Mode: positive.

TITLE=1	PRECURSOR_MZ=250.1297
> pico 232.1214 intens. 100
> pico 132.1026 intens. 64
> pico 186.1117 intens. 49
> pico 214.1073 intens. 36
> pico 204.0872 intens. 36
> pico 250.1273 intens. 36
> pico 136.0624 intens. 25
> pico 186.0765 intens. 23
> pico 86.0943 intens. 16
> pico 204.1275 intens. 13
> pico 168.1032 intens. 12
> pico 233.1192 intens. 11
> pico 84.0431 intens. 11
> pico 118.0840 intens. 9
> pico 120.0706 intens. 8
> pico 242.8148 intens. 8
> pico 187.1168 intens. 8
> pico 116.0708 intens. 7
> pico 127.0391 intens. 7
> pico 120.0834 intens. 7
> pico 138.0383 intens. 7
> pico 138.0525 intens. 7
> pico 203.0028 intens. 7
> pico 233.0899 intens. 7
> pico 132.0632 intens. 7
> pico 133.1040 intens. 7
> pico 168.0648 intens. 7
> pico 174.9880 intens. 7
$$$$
Best ion formula, uncertain: C10H20NO6+. This scan alone may not settle the call. Estimated probability 0.83. tR 26 s.
Chance of each structure for C10H19NO6 [M+H]+: Conagenin, CC(O)C(C)C(O)C(=O)NC(C)(CO)C(=O)O 0.14; something else 0.86
Assigned peaks: 116.0708 C5H10NO2+; 127.0391 C6H7O3+; 132.1026 C6H14NO2+; 168.0648 C8H10NO3+ loss of C2H10O3; 168.1032 C9H14NO2+ loss of CH6O4; 186.0765 C8H12NO4+ loss of C2H8O2; 186.1117 C9H16NO3+ loss of CH2O2 + H2O; 204.0872 C8H14NO5+ loss of C2H6O; 214.1073 C10H16NO4+ loss of 2 H2O; 250.1273 C10H20NO6+ (precursor)

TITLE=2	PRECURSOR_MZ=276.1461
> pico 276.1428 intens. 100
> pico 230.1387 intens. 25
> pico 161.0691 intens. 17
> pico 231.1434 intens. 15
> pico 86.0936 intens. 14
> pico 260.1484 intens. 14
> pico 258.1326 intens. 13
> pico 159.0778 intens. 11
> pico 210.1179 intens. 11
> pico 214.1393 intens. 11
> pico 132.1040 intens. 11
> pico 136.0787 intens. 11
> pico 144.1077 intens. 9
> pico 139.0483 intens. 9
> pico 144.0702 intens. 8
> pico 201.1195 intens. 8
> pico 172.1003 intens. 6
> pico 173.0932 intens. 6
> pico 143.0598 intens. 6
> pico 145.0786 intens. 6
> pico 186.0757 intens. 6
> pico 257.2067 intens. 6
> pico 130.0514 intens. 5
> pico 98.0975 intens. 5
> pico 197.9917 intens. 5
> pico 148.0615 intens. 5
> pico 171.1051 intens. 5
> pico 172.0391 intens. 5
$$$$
Best ion formula, uncertain: C12H22NO6+. This ion alone may not settle the call. tR 26 s.

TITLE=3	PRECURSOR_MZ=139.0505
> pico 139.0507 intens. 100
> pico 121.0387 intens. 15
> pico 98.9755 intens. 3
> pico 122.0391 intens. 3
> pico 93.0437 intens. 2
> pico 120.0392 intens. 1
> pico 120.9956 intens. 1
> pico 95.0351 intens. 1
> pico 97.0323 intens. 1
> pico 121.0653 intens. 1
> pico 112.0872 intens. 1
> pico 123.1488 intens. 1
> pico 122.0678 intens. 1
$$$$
Composition C6H7N2O2+; not identified further. This scan alone may not settle the call. tR 24 s.

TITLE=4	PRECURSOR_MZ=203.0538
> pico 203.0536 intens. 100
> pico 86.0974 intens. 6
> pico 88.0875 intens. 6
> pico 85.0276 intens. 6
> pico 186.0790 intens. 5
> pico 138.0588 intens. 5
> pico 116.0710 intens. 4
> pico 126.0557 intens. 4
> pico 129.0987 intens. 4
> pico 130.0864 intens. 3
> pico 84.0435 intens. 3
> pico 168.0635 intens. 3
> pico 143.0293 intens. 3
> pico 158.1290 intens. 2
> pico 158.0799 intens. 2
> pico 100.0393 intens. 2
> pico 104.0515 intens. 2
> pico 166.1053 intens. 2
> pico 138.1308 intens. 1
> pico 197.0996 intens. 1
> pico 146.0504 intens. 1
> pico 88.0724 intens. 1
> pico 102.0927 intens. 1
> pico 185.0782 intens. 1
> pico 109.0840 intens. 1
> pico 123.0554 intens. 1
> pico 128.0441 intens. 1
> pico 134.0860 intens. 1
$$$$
By mass alone: 100.0393 C4H6NO2+. tR 17 s.

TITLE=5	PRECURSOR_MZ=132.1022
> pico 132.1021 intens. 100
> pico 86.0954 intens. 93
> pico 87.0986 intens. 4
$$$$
Best ion formula, uncertain: C6H14NO2+. The call may need more than this one scan. tR 19 s.

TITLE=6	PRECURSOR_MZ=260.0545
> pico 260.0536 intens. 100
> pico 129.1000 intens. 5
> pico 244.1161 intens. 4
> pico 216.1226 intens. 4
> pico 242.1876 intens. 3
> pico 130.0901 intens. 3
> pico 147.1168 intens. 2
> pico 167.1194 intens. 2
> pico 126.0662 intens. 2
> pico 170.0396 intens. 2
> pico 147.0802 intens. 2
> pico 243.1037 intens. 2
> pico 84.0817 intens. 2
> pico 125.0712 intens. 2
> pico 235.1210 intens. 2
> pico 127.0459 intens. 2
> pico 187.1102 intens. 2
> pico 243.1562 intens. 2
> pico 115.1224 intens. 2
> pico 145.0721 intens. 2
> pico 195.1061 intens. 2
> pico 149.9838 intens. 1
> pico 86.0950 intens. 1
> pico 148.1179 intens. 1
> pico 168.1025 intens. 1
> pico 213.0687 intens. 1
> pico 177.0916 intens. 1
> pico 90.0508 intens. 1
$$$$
Best ion formula, uncertain: C6H15NO8P+. This scan alone may not settle the call. tR 17 s.

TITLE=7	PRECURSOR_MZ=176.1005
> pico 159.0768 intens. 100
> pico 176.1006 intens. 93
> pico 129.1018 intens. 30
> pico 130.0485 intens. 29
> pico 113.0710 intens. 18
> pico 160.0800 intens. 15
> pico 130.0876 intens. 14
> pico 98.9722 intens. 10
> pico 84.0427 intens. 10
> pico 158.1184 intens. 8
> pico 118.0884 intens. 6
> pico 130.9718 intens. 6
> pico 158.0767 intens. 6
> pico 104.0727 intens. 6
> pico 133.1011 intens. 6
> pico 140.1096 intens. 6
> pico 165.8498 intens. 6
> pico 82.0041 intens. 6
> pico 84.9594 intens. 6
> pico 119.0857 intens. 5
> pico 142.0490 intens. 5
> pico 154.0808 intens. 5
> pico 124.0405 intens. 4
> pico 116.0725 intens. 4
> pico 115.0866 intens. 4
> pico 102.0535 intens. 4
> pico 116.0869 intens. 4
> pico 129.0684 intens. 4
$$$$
No annotation. tR 26 s.

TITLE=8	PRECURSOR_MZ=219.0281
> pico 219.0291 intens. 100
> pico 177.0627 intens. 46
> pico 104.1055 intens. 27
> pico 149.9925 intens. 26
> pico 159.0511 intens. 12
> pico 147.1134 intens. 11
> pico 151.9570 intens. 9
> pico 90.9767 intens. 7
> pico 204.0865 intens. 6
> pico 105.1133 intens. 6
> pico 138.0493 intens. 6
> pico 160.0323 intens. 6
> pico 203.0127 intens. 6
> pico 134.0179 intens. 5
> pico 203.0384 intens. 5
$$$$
Likely inorganic or metal-containing ion. This scan alone may not settle the call. Estimated probability 0.72. tR 16 s.

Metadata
Sample origin: Mus musculus
Acquired on: maXis
Sample metadata: material: feces; time: 11 months; genotype: Cd8a knockout; method: reverse phase C18, ESI positive, maXis Impact HD; health: NASH, HCC, CD8KO; strain: C57Bl/6; antibiotics: none; treatment: high-fat diet; extract: ethanol-water (9:1)
Title: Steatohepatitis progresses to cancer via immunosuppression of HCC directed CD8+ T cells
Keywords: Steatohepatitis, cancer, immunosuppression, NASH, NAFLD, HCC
